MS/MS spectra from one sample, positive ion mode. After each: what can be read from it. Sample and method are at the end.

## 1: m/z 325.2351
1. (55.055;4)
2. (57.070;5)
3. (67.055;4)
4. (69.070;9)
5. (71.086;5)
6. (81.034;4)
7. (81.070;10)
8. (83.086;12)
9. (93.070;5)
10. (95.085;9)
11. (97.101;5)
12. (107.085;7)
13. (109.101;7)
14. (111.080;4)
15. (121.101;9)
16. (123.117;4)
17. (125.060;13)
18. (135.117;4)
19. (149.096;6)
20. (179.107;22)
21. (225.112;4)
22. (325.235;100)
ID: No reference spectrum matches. No confident formula. Small ions: 125.060 C7H9O2+, 123.117 C9H15+, 111.080 C7H11O+, 109.101 C8H13+, 107.085 C8H11+, 97.101 C7H13+, 95.085 C7H11+, 93.070 C7H9+, 83.086 C6H11+, 81.070 C6H9+, 81.034 C5H5O+, 71.086 C5H11+, 69.070 C5H9+, 67.055 C5H7+, 57.070 C4H9+, 55.055 C4H7+. Retention 5.4 min.

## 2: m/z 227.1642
1. (67.055;26) <C5H7+>
2. (71.049;100) <C4H7O+>
3. (79.054;10) <C6H7+>
4. (81.070;46) <C6H9+>
5. (83.086;8) <C6H11+>
6. (93.070;28) <C7H9+>
7. (95.086;28) <C7H11+>
8. (105.070;8) <C8H9+>
9. (107.086;17) <C8H11+>
10. (109.101;12) <C8H13+>
11. (117.070;10) <C9H9+>
12. (121.101;11)
13. (125.096;13) <C8H13O+>
14. (131.086;11) <C10H11+>
15. (133.101;13)
16. (135.117;16)
17. (143.086;9) <C11H11+>
18. (149.132;14) <C11H17+>
19. (157.102;13) <C12H13+>
20. (159.117;17) <C12H15+>
21. (171.117;16)
22. (185.133;11)
ID: A weak lead: FA 12:2;O methyl ester, C13H22O3, [M+H]+. (p = 0.57). Retention 5.0 min.

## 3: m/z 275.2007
1. (81.070;15) <C6H9+>
2. (91.054;21) <C7H7+>
3. (93.070;11) <C7H9+>
4. (95.086;13) <C7H11+>
5. (105.034;21) <C7H5O+>
6. (105.070;25) <C8H9+>
7. (107.085;12) <C8H11+>
8. (119.085;22) <C9H11+>
9. (121.101;9)
10. (131.085;10) <C10H11+>
11. (133.101;27)
12. (145.101;14) <C11H13+>
13. (147.117;26) <C11H15+>
14. (159.117;12) <C12H15+>
15. (183.044;12)
16. (211.039;20)
17. (215.070;18)
18. (225.055;41)
19. (243.065;42)
20. (257.081;17)
21. (257.190;10) <C18H25O+>
22. (275.200;100) <C18H27O2+ (precursor)>
ID: The ion is C18H27O2+. (p = 0.99). Retention 5.1 min.

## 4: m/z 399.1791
1. (81.070;4) <C6H9+>
2. (95.085;5) <C7H11+>
3. (107.085;4) <C8H11+>
4. (109.101;4) <C8H13+>
5. (121.101;3)
6. (159.116;3) <C12H15+>
7. (165.055;6) <C9H9O3+>
8. (167.070;3) <C9H11O3+>
9. (181.085;3) <C10H13O3+>
10. (231.102;5) <C14H15O3+>
11. (309.114;3)
12. (337.144;3) <C21H21O4+>
13. (338.113;3)
14. (341.138;13) <C20H21O5+>
15. (351.123;5) <C21H19O5+>
16. (353.139;10) <C21H21O5+>
17. (363.214;5)
18. (366.147;7) <C22H22O5+•>
19. (368.162;7) <C22H24O5+•>
20. (369.133;22) <C21H21O6+>
21. (384.157;35) <C22H24O6+•>
22. (399.180;100) <C23H27O6+ (precursor)>
ID: C23H27O6+; most likely C23H26O6 as [M+H]+. No structure assigned. (p = 0.73). Retention 5.2 min.

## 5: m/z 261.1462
1. (79.054;8) <C6H7+>
2. (81.070;15) <C6H9+>
3. (91.054;8) <C7H7+>
4. (93.070;13) <C7H9+>
5. (95.086;15) <C7H11+>
6. (105.070;8) <C8H9+>
7. (107.086;14) <C8H11+>
8. (109.101;12) <C8H13+>
9. (119.086;10) <C9H11+>
10. (121.101;12)
11. (131.085;8) <C10H11+>
12. (133.101;12)
13. (135.117;10)
14. (145.101;10) <C11H13+>
15. (147.117;8) <C11H15+>
16. (149.096;8) <C10H13O+>
17. (159.117;8) <C12H15+>
18. (173.133;8) <C13H17+>
19. (230.094;13)
20. (233.117;8)
21. (243.211;11)
22. (261.146;100) <C14H22NaO3+ (precursor)>
ID: Ion formula probably C14H22NaO3+. (p = 0.54). Retention 5.0 min.

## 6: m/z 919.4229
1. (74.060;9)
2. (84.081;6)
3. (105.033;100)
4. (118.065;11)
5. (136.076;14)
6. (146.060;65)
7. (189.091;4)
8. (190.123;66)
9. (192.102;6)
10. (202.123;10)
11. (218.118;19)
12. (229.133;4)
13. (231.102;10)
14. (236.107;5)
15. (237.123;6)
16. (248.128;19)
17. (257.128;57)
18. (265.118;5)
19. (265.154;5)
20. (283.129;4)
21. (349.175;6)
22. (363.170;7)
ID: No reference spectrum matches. No confident formula. Small ions: 136.076 C8H10NO+, 118.065 C8H8N+, 84.081 C5H10N+, 74.060 C3H8NO+. Retention 5.4 min.

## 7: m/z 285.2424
1. (55.055;15) <C4H7+>
2. (67.055;12) <C5H7+>
3. (69.070;32) <C5H9+>
4. (81.070;29) <C6H9+>
5. (83.086;26) <C6H11+>
6. (93.070;12) <C7H9+>
7. (95.086;34) <C7H11+>
8. (97.101;33) <C7H13+>
9. (107.085;13) <C8H11+>
10. (109.101;19) <C8H13+>
11. (111.117;12) <C8H15+>
12. (119.085;11) <C9H11+>
13. (121.101;23)
14. (123.117;9) <C9H15+>
15. (133.101;100)
16. (135.117;22)
17. (147.117;16) <C11H15+>
18. (161.133;11)
19. (217.195;26) <C16H25+>
20. (235.206;21) <C16H27O+>
21. (257.081;10)
22. (267.174;10)
ID: The ion is C17H33O3+. (p = 1.00). Retention 5.4 min.

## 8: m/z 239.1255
1. (67.054;6) <C5H7+>
2. (79.054;7) <C6H7+>
3. (81.070;13) <C6H9+>
4. (83.086;5) <C6H11+>
5. (93.070;6) <C7H9+>
6. (95.086;12) <C7H11+>
7. (105.070;7) <C8H9+>
8. (107.085;7) <C8H11+>
9. (109.065;5) <C7H9O+>
10. (109.101;6) <C8H13+>
11. (111.080;5) <C7H11O+>
12. (119.085;6) <C9H11+>
13. (133.101;7)
14. (154.062;7)
15. (155.085;5)
16. (157.101;8)
17. (169.101;9)
18. (171.116;7)
19. (183.117;18)
20. (197.133;14)
21. (211.148;5)
22. (239.125;100) <C11H20NaO4+ (precursor)>
ID: C11H20NaO4+; most likely C11H20O4 as [M+Na]+. No structure assigned. (p = 0.71). Retention 5.2 min.

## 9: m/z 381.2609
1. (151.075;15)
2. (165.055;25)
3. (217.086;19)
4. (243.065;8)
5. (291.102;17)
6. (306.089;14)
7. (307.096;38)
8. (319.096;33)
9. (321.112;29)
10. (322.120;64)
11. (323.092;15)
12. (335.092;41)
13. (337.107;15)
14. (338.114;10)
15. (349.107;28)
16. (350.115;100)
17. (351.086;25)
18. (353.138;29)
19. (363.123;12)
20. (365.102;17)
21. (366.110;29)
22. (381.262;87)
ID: Ion formula probably C20H38NaO5+. This ion alone may not settle the call. Retention 5.1 min.

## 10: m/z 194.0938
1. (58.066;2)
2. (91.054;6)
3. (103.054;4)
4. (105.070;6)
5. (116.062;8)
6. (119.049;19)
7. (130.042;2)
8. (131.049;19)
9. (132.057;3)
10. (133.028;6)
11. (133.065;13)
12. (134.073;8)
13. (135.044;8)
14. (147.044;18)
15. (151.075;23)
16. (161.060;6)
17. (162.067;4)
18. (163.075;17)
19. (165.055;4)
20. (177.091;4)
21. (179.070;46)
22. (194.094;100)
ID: Probably not a sample metabolite as such: calcium adduct ion, CaC5H18N2O3+. (p = 0.54). Retention 5.2 min.

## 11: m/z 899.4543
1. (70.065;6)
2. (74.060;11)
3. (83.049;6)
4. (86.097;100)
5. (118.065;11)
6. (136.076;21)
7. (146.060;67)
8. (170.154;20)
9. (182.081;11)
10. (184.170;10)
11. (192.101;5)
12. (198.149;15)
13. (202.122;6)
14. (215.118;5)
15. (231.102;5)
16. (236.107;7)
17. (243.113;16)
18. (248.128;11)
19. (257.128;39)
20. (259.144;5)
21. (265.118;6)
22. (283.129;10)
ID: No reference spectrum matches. No confident formula. Small ions: 170.154 C10H20NO+, 136.076 C8H10NO+, 118.065 C8H8N+, 86.097 C5H12N+, 83.049 C5H7O+, 74.060 C3H8NO+, 70.065 C4H8N+. Often a marker: 136.076 (tyrosine immonium), 86.097 (leucine or isoleucine immonium); isomers are possible. Retention 5.3 min.

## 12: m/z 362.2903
1. (55.055;7) <C4H7+>
2. (67.055;23) <C5H7+>
3. (71.086;8) <C5H11+>
4. (81.070;16) <C6H9+>
5. (83.086;8) <C6H11+>
6. (93.070;11) <C7H9+>
7. (95.085;13) <C7H11+>
8. (97.101;17) <C7H13+>
9. (99.080;8) <C6H11O+>
10. (107.086;9) <C8H11+>
11. (109.101;46) <C8H13+>
12. (119.086;8) <C9H11+>
13. (121.101;8)
14. (125.096;23) <C8H13O+>
15. (135.117;9)
16. (137.096;10) <C9H13O+>
17. (155.107;29) <C9H15O2+>
18. (173.117;100) <C9H17O3+>
19. (187.133;47) <C10H19O3+>
20. (203.128;16) <C10H19O4+>
21. (277.216;25) <C18H29O2+>
22. (309.242;7) <C19H33O3+>
ID: C19H40NO5+; most likely C19H36O5 as [M+NH4]+. No structure assigned. (p = 0.98). Retention 5.1 min.

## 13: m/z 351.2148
1. (67.055;28) <C5H7+>
2. (69.070;15) <C5H9+>
3. (71.086;43) <C5H11+>
4. (79.054;22) <C6H7+>
5. (81.070;42) <C6H9+>
6. (91.054;15) <C7H7+>
7. (93.070;36) <C7H9+>
8. (95.086;32) <C7H11+>
9. (99.080;29) <C6H11O+>
10. (105.070;16) <C8H9+>
11. (107.085;29) <C8H11+>
12. (109.101;18) <C8H13+>
13. (119.086;17) <C9H11+>
14. (121.101;21)
15. (133.101;17)
16. (135.117;22)
17. (147.117;13) <C11H15+>
18. (151.112;18) <C10H15O+>
19. (161.132;16) <C12H17+>
20. (179.143;50) <C12H19O+>
21. (277.216;21) <C18H29O2+>
22. (351.214;100) <C18H32NaO5+ (precursor)>
ID: Ion formula probably C18H32NaO5+. (p = 0.57). Retention 5.2 min.

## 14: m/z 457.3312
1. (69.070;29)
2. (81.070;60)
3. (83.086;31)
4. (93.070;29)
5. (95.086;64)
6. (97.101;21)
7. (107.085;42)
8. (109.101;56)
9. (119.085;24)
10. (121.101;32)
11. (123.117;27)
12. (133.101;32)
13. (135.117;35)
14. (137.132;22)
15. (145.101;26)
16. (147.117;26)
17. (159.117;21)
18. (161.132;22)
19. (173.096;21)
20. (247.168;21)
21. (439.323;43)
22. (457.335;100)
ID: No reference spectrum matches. No confident formula. Small ions: 161.132 C12H17+, 159.117 C12H15+, 147.117 C11H15+, 145.101 C11H13+, 137.132 C10H17+, 123.117 C9H15+, 119.085 C9H11+, 109.101 C8H13+, 107.085 C8H11+, 97.101 C7H13+, 95.086 C7H11+, 93.070 C7H9+, 83.086 C6H11+, 81.070 C6H9+, 69.070 C5H9+. Retention 5.5 min.

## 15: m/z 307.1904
1. (55.055;21) <C4H7+>
2. (57.034;19) <C3H5O+>
3. (67.055;24) <C5H7+>
4. (69.070;19) <C5H9+>
5. (79.054;19) <C6H7+>
6. (81.070;39) <C6H9+>
7. (83.049;57) <C5H7O+>
8. (93.070;30) <C7H9+>
9. (95.086;32) <C7H11+>
10. (105.070;22) <C8H9+>
11. (107.049;25) <C7H7O+>
12. (107.085;23) <C8H11+>
13. (111.044;100) <C6H7O2+>
14. (119.086;24) <C9H11+>
15. (133.101;22)
16. (135.080;24) <C9H11O+>
17. (177.091;61) <C11H13O2+>
18. (177.127;19) <C12H17O+>
19. (179.107;25) <C11H15O2+>
20. (261.185;32) <C17H25O2+>
21. (289.180;59) <C18H25O3+>
22. (307.190;23) <C18H27O4+ (precursor)>
ID: A weak lead: FA 18:5;O2, C18H26O4, [M+H]+. (p = 0.51). Retention 5.3 min.

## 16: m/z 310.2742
1. (67.055;36) <C5H7+>
2. (69.070;33) <C5H9+>
3. (71.086;32) <C5H11+>
4. (79.054;26) <C6H7+>
5. (81.070;60) <C6H9+>
6. (82.065;22) <C5H8N+>
7. (82.073;26)
8. (83.086;19) <C6H11+>
9. (93.070;35) <C7H9+>
10. (95.086;47) <C7H11+>
11. (96.089;24)
12. (97.101;22) <C7H13+>
13. (99.080;25) <C6H11O+>
14. (107.086;30) <C8H11+>
15. (109.101;29) <C8H13+>
16. (123.080;22) <C8H11O+>
17. (125.096;21) <C8H13O+>
18. (135.117;20)
19. (136.120;23)
20. (278.219;83)
21. (292.199;31)
22. (310.275;100) <C19H36NO2+ (precursor)>
ID: The ion is C19H36NO2+. (p = 0.98). Retention 5.2 min.

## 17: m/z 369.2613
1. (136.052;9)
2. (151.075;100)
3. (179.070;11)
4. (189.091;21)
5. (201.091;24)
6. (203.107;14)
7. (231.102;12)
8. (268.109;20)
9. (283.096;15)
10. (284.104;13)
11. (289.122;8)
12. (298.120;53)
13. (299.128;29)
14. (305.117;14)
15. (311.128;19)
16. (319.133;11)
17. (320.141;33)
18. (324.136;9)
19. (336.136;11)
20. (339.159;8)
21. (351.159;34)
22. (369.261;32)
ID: The ion is C19H38NaO5+. This ion alone may not settle the call. Much of the strong signal is not assigned to this ion. Retention 5.1 min.

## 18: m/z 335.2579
1. (55.055;22) <C4H7+>
2. (57.034;30) <C3H5O+>
3. (67.055;84) <C5H7+>
4. (69.070;28) <C5H9+>
5. (79.054;39) <C6H7+>
6. (81.070;100) <C6H9+>
7. (83.086;14) <C6H11+>
8. (91.054;18) <C7H7+>
9. (93.070;60) <C7H9+>
10. (95.085;90) <C7H11+>
11. (105.070;13) <C8H9+>
12. (107.085;35) <C8H11+>
13. (109.101;42) <C8H13+>
14. (119.085;15) <C9H11+>
15. (121.101;31)
16. (123.117;11) <C9H15+>
17. (131.085;10) <C10H11+>
18. (133.101;15)
19. (135.117;19)
20. (145.101;9) <C11H13+>
21. (149.132;10) <C11H17+>
22. (335.258;97) <C21H35O3+ (precursor)>
ID: A weak lead: MG 18:3, C21H36O4, [M+H-H2O]+. (p = 0.69). Retention 5.4 min.

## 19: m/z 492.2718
1. (67.055;11) <C5H7+>
2. (69.070;6) <C5H9+>
3. (71.086;30) <C5H11+>
4. (79.054;11) <C6H7+>
5. (81.070;26) <C6H9+>
6. (91.054;10) <C7H7+>
7. (93.070;22) <C7H9+>
8. (95.086;20) <C7H11+>
9. (99.080;26) <C6H11O+>
10. (105.070;8) <C8H9+>
11. (107.085;19) <C8H11+>
12. (109.101;8) <C8H13+>
13. (119.086;7) <C9H11+>
14. (121.101;24)
15. (133.101;10)
16. (135.117;28)
17. (149.132;9) <C11H17+>
18. (151.112;10) <C10H15O+>
19. (161.132;13) <C12H17+>
20. (179.143;93) <C12H19O+>
21. (277.216;41) <C18H29O2+>
22. (351.253;100) <C21H35O4+>
ID: Ion formula probably C23H43NO8P+. Likely class: Glycerophospholipids. (p = 0.78). Retention 5.0 min.

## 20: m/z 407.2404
1. (69.070;9) <C5H9+>
2. (81.070;12) <C6H9+>
3. (83.086;7) <C6H11+>
4. (93.070;8) <C7H9+>
5. (95.086;15) <C7H11+>
6. (105.070;5) <C8H9+>
7. (107.086;10) <C8H11+>
8. (109.101;10) <C8H13+>
9. (119.086;8) <C9H11+>
10. (121.101;8)
11. (123.117;8) <C9H15+>
12. (133.101;7)
13. (135.117;7)
14. (145.101;9) <C11H13+>
15. (147.117;10) <C11H15+>
16. (149.133;5) <C11H17+>
17. (157.101;8) <C12H13+>
18. (159.117;8) <C12H15+>
19. (171.117;6) <C13H15+>
20. (175.112;6) <C12H15O+>
21. (389.324;6)
22. (407.242;100) <C21H36NaO6+ (precursor)>
ID: Ion formula probably C21H36NaO6+. (p = 0.55). Retention 5.0 min.

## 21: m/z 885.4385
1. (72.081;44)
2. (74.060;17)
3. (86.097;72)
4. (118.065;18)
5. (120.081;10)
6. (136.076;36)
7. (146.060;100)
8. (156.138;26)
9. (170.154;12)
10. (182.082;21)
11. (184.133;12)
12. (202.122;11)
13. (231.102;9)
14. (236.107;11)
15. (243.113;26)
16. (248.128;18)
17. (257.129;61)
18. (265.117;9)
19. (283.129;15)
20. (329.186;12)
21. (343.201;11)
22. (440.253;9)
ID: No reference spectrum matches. No confident formula. Small ions: 170.154 C10H20NO+, 156.138 C9H18NO+, 136.076 C8H10NO+, 120.081 C8H10N+, 118.065 C8H8N+, 86.097 C5H12N+, 74.060 C3H8NO+, 72.081 C4H10N+. Often a marker: 136.076 (tyrosine immonium), 86.097 (leucine or isoleucine immonium); isomers are possible. Retention 5.1 min.

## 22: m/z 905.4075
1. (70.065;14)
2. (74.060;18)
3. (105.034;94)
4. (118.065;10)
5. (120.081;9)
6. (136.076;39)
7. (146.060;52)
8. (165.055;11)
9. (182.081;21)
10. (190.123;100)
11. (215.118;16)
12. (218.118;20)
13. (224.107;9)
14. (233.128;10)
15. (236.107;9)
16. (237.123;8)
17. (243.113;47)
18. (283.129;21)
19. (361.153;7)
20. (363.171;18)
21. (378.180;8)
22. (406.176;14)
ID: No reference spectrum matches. No confident formula. Small ions: 136.076 C8H10NO+, 120.081 C8H10N+, 118.065 C8H8N+, 74.060 C3H8NO+, 70.065 C4H8N+. Often a marker: 136.076 (tyrosine immonium); isomers are possible. Retention 5.1 min.

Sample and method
Source given for the study: environmental samples
Mass spectrometer: Q Exactive
Study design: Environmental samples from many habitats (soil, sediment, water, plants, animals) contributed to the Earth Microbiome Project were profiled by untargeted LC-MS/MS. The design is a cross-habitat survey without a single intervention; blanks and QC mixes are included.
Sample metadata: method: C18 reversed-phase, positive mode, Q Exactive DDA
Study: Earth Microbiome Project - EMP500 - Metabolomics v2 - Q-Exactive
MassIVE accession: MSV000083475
